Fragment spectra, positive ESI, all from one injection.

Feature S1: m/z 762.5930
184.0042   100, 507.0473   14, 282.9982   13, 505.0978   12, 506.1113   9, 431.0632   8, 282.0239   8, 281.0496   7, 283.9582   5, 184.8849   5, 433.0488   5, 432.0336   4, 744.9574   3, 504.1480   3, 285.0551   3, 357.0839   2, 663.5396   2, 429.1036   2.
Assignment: Ion formula probably C42H85NO8P+. tR 3779 s.

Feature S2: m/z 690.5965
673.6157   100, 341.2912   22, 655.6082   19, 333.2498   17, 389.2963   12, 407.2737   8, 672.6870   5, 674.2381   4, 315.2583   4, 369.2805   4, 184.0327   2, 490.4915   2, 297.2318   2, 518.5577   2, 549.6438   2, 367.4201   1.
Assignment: Ion formula C43H80NO5+; adduct and structure open. This scan alone may not settle the call. Much of the strong signal is not assigned to this ion. tR 3776 s.

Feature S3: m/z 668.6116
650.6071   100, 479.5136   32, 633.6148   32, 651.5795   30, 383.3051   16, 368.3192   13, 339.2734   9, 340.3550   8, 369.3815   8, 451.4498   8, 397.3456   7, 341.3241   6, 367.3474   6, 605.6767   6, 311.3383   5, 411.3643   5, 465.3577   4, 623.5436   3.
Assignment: Ion formula C41H82NO5+; adduct and structure open. tR 3778 s.

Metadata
Organism: Mus musculus
Preparation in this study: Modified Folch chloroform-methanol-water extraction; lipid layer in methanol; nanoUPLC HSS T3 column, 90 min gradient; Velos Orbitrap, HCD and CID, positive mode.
Material: lung
Strain: C57BL/6J
Method: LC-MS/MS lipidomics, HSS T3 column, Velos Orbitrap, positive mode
Study: Lipidomics reveals dramatic lipid compositional changes in the maturing postnatal lung
MassIVE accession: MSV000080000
